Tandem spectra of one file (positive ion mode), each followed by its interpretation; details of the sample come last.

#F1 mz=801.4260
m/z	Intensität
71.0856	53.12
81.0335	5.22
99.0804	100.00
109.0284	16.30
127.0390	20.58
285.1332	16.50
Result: Tentative composition C40H65O16+. (p = 0.51). Eluted at 8.2 min.
Fragment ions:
71.0856 C5H11+
81.0335 C5H5O+
99.0804 C6H11O+
109.0284 C6H5O2+
127.0390 C6H7O3+
285.1332 C14H21O6+

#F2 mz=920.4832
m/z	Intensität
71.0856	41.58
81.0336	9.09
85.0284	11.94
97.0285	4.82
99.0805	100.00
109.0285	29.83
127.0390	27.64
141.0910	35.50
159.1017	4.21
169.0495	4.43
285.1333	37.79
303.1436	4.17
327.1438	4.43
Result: Ion C44H74NO19+, likely [M+NH4]+ of C44H70O19; structure open. (p = 0.83). Eluted at 8.3 min.
Fragment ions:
71.0856 C5H11+
81.0336 C5H5O+
85.0284 C4H5O2+
97.0285 C5H5O2+
99.0805 C6H11O+
109.0285 C6H5O2+
127.0390 C6H7O3+
141.0910 C8H13O2+
159.1017 C8H15O3+
169.0495 C8H9O4+
285.1333 C14H21O6+
303.1436 C14H23O7+
327.1438 C16H23O7+

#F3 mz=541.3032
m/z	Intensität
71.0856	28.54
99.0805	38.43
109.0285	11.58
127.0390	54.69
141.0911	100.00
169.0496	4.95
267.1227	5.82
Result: Candidate ion formulas, none certain: C27H46N2O7P+ (92% of fragment height). Low-mass fragments fit 141.0911 C8H13O2+, 127.0390 C6H7O3+, 109.0285 C6H5O2+, 99.0805 C6H11O+, 71.0856 C5H11+. Eluted at 8.3 min.

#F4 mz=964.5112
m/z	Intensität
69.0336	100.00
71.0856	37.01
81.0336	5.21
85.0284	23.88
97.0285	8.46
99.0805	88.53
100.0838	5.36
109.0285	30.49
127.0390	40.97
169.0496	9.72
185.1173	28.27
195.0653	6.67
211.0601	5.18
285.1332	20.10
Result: Low-mass fragments fit 169.0496 C8H9O4+, 127.0390 C6H7O3+, 109.0285 C6H5O2+, 99.0805 C6H11O+, 97.0285 C5H5O2+, 85.0284 C4H5O2+, 81.0336 C5H5O+, 71.0856 C5H11+, 69.0336 C4H5O+. Eluted at 8.4 min.

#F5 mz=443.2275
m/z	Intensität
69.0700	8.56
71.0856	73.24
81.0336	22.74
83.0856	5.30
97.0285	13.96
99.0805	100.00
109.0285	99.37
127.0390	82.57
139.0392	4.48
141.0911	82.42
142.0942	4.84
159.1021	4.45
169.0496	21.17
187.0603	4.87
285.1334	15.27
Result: Tentative composition C22H35O9+. (p = 0.81). Eluted at 8.3 min.
Fragment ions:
69.0700 C5H9+
71.0856 C5H11+
81.0336 C5H5O+
83.0856 C6H11+
97.0285 C5H5O2+
99.0805 C6H11O+
109.0285 C6H5O2+
127.0390 C6H7O3+
139.0392 C7H7O3+
141.0911 C8H13O2+
159.1021 C8H15O3+
169.0496 C8H9O4+
187.0603 C8H11O5+
285.1334 C14H21O6+ (loss of C8H14O3)

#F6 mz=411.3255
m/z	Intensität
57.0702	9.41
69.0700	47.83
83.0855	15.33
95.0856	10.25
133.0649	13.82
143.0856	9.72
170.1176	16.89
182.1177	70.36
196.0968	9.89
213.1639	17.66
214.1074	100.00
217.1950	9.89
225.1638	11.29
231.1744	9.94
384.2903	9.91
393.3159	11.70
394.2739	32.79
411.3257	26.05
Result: Composition C28H43O2+; not identified further. A better scan would help confirm this. Some main peaks are unassigned, so the spectrum may be mixed. Eluted at 8.2 min.

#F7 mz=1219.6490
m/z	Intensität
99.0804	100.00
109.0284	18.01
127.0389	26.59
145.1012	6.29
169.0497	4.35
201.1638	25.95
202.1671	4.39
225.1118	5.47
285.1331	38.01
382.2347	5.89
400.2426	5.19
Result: Low-mass fragments fit 145.1012 C11H13+, 127.0389 C6H7O3+, 109.0284 C6H5O2+, 99.0804 C6H11O+. Eluted at 8.2 min.

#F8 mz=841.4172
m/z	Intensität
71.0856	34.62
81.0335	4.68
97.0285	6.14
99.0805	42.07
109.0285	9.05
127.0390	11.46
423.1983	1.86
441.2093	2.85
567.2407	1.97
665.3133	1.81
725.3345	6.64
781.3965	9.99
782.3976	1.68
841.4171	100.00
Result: Tentative composition C40H66NaO17+. (p = 0.64). Eluted at 8.2 min.
Fragment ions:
71.0856 C5H11+
81.0335 C5H5O+
97.0285 C5H5O2+
99.0805 C6H11O+
109.0285 C6H5O2+
127.0390 C6H7O3+
423.1983 C20H32NaO8+
441.2093 C20H34NaO9+
567.2407 C26H40NaO12+
665.3133 C32H50NaO13+ (loss of C8H16O4)
725.3345 C34H54NaO15+ (loss of C6H12O2)
781.3965 C38H62NaO15+ (loss of C2H4O2)
841.4171 precursor

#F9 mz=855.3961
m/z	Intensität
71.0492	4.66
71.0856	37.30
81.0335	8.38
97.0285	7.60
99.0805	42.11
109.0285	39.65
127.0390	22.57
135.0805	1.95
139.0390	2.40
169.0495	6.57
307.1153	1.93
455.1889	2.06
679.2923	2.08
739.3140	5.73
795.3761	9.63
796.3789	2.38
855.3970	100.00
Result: Mass differences fit C2H4O2 to 795.3761. Low-mass fragments fit 169.0495 C8H9O4+, 139.0390 C7H7O3+, 127.0390 C6H7O3+, 109.0285 C6H5O2+, 99.0805 C6H11O+, 97.0285 C5H5O2+, 81.0335 C5H5O+, 71.0856 C5H11+, 71.0492 C4H7O+. Eluted at 8.1 min.

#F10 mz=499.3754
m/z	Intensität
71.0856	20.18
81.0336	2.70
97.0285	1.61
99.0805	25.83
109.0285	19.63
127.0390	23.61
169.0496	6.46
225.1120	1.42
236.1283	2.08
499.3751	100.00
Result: Tentative composition C30H52NaO4+. A better scan would help confirm this. (p = 0.68). Eluted at 8.2 min.
Fragment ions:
71.0856 C5H11+
81.0336 C5H5O+
97.0285 C5H5O2+
99.0805 C6H11O+
109.0285 C6H5O2+
127.0390 C6H7O3+
169.0496 C8H9O4+
225.1120 C12H17O4+
499.3751 precursor

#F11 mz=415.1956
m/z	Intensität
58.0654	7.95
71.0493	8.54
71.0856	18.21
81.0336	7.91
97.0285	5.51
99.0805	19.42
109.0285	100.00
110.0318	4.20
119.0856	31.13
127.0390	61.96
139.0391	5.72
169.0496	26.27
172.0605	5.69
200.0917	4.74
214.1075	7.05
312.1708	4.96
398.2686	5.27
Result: Low-mass fragments fit 172.0605 C7H10NO4+, 169.0496 C8H9O4+, 139.0391 C7H7O3+, 127.0390 C6H7O3+, 119.0856 C9H11+, 109.0285 C6H5O2+, 99.0805 C6H11O+, 97.0285 C5H5O2+, 81.0336 C5H5O+, 71.0856 C5H11+, 71.0493 C4H7O+, 58.0654 C3H8N+. Eluted at 8.2 min.

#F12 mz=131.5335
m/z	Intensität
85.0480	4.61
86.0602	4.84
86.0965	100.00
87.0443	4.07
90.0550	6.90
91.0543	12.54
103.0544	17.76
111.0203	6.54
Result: Not annotated. Eluted at 8.3 min.

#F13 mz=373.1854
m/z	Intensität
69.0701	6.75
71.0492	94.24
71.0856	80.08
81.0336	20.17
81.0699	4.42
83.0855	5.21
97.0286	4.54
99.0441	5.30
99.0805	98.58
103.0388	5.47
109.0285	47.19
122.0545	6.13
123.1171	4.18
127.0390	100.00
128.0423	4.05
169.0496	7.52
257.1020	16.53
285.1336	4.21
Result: Tentative composition C18H29O8+. (p = 0.59). Eluted at 8.2 min.
Fragment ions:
69.0701 C5H9+
71.0492 C4H7O+
71.0856 C5H11+
81.0336 C5H5O+
81.0699 C6H9+
83.0855 C6H11+
97.0286 C5H5O2+
99.0441 C5H7O2+
99.0805 C6H11O+
103.0388 C4H7O3+
109.0285 C6H5O2+
123.1171 C9H15+
127.0390 C6H7O3+
169.0496 C8H9O4+
257.1020 C12H17O6+ (loss of C6H12O2)
285.1336 C14H21O6+ (loss of C4H8O2)

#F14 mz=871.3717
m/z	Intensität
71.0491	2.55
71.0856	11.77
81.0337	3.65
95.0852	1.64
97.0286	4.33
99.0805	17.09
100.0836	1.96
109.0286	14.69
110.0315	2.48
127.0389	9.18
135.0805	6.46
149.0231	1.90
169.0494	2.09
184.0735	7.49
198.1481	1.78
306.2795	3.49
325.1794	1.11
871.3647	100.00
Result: Low-mass fragments fit 135.0805 C9H11O+, 127.0389 C6H7O3+, 109.0286 C6H5O2+, 99.0805 C6H11O+, 97.0286 C5H5O2+, 95.0852 C7H11+, 81.0337 C5H5O+, 71.0856 C5H11+, 71.0491 C4H7O+. Eluted at 8.2 min.

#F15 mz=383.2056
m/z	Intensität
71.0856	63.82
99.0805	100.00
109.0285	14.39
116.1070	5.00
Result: Candidate ion formulas, none certain: C20H31O7+ (71% of fragment height). Low-mass fragments fit 116.1070 C6H14NO+, 109.0285 C6H5O2+, 99.0805 C6H11O+, 71.0856 C5H11+. Eluted at 8.2 min.

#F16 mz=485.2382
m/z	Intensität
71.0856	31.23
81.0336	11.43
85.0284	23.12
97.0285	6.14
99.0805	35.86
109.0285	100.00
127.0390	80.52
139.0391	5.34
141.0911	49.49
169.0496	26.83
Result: Tentative composition C24H37O10+. (p = 0.83). Eluted at 8.2 min.
Fragment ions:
71.0856 C5H11+
81.0336 C5H5O+
85.0284 C4H5O2+
97.0285 C5H5O2+
99.0805 C6H11O+
109.0285 C6H5O2+
127.0390 C6H7O3+
139.0391 C7H7O3+
141.0911 C8H13O2+
169.0496 C8H9O4+

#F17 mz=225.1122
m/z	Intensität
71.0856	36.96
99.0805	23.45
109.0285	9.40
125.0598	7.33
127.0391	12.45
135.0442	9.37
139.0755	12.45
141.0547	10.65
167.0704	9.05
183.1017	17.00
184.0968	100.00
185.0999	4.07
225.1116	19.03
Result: Ion C12H17O4+, likely [M+H]+ of C12H16O4; structure open. (p = 0.88). Eluted at 8.3 min.
Fragment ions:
71.0856 C5H11+ (loss of C7H6O4)
99.0805 C6H11O+ (loss of C6H6O3)
109.0285 C6H5O2+ (loss of C6H12O2)
125.0598 C7H9O2+ (loss of C5H8O2)
127.0391 C6H7O3+ (loss of C6H10O)
135.0442 C8H7O2+ (loss of C4H10O2)
139.0755 C8H11O2+ (loss of C4H6O2)
141.0547 C7H9O3+ (loss of C5H8O)
167.0704 C9H11O3+ (loss of C3H6O)
183.1017 C10H15O3+ (loss of C2H2O)
225.1116 precursor

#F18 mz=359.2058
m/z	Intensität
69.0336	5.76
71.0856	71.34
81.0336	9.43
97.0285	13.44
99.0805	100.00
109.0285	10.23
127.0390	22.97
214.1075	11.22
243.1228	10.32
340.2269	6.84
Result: Composition C18H31O7+; not identified further. A better scan would help confirm this. (p = 0.91). Eluted at 8.3 min.
Fragment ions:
69.0336 C4H5O+
71.0856 C5H11+
81.0336 C5H5O+
97.0285 C5H5O2+
99.0805 C6H11O+
109.0285 C6H5O2+
127.0390 C6H7O3+
243.1228 C12H19O5+ (loss of C6H12O2)

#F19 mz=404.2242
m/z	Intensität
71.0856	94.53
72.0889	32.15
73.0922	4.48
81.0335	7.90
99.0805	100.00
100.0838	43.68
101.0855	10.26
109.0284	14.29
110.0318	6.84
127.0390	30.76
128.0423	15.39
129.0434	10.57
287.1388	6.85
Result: Low-mass fragments fit 127.0390 C6H7O3+, 109.0284 C6H5O2+, 99.0805 C6H11O+, 81.0335 C5H5O+, 71.0856 C5H11+. Eluted at 8.2 min.

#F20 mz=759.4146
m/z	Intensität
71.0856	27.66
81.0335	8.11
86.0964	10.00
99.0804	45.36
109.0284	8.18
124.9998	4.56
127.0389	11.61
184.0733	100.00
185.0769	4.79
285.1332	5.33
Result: Low-mass fragments fit 127.0389 C6H7O3+, 109.0284 C6H5O2+, 99.0804 C6H11O+, 86.0964 C5H12N+, 81.0335 C5H5O+, 71.0856 C5H11+. Eluted at 8.2 min.

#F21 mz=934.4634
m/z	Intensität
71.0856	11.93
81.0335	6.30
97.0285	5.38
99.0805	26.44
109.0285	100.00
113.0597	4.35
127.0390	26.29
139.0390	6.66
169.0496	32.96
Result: Tentative composition C44H72NO20+. (p = 0.58). Eluted at 8.4 min.
Fragment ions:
71.0856 C5H11+
81.0335 C5H5O+
97.0285 C5H5O2+
99.0805 C6H11O+
109.0285 C6H5O2+
113.0597 C6H9O2+
127.0390 C6H7O3+
139.0390 C7H7O3+
169.0496 C8H9O4+

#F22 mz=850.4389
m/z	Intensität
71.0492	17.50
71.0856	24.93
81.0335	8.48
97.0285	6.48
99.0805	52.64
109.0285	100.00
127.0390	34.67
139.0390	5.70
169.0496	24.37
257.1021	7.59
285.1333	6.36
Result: Tentative composition C40H68NO18+. (p = 0.58). Eluted at 8.4 min.
Fragment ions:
71.0492 C4H7O+
71.0856 C5H11+
81.0335 C5H5O+
97.0285 C5H5O2+
99.0805 C6H11O+
109.0285 C6H5O2+
127.0390 C6H7O3+
139.0390 C7H7O3+
169.0496 C8H9O4+
257.1021 C12H17O6+
285.1333 C14H21O6+

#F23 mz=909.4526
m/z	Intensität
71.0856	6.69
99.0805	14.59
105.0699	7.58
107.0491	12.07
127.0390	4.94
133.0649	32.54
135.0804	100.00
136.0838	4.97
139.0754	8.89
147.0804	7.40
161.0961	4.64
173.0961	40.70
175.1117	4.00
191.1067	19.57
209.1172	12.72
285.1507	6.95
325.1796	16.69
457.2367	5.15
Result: Tentatively CC(C)(c1ccc(OCC(O)COc2ccc(C(C)(C)c3ccc(OCC4CO4)cc3)cc2)cc1)c1ccc(OCC(O)COc2ccc(C(C)(C)c3ccc(OCC4CO4)cc3)cc2)cc1 (C57H64O10, [M+H]+). (p = 0.55). Eluted at 8.3 min.
Fragment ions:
71.0856 C5H11+
99.0805 C6H11O+
105.0699 C8H9+
107.0491 C7H7O+
127.0390 C6H7O3+
133.0649 C9H9O+
135.0804 C9H11O+
139.0754 C8H11O2+
147.0804 C10H11O+
161.0961 C11H13O+
173.0961 C12H13O+
175.1117 C12H15O+
191.1067 C12H15O2+
209.1172 C12H17O3+
325.1796 C21H25O3+
457.2367 C30H33O4+
Possible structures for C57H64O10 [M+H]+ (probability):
CC(C)(c1ccc(OCC(O)COc2ccc(C(C)(C)c3ccc(OCC4CO4)cc3)cc2)cc1)c1ccc(OCC(O)COc2ccc(C(C)(C)c3ccc(OCC4CO4)cc3)cc2)cc1 (0.55)
other (0.45)

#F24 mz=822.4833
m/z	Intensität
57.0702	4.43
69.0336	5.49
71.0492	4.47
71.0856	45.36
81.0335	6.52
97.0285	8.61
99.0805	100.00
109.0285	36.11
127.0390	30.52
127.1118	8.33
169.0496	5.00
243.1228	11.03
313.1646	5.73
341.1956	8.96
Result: Low-mass fragments fit 169.0496 C8H9O4+, 127.1118 C8H15O+, 127.0390 C6H7O3+, 109.0285 C6H5O2+, 99.0805 C6H11O+, 97.0285 C5H5O2+, 81.0335 C5H5O+, 71.0856 C5H11+, 69.0336 C4H5O+. Eluted at 8.2 min.

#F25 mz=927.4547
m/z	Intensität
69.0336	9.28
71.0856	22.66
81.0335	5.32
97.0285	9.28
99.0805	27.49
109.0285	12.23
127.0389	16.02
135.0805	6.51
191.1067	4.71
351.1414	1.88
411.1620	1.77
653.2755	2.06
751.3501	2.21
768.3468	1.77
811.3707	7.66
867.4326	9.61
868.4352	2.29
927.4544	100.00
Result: Mass differences fit C2H4O2 to 867.4326. Low-mass fragments fit 135.0805 C9H11O+, 127.0389 C6H7O3+, 109.0285 C6H5O2+, 99.0805 C6H11O+, 97.0285 C5H5O2+, 81.0335 C5H5O+, 71.0856 C5H11+, 69.0336 C4H5O+. Eluted at 8.4 min.

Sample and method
Organism: Alternaria
MS platform: Q Exactive
Sample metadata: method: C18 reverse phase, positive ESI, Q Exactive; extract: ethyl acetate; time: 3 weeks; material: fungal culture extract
Project: Chemical and Genetic Fungal Diversity
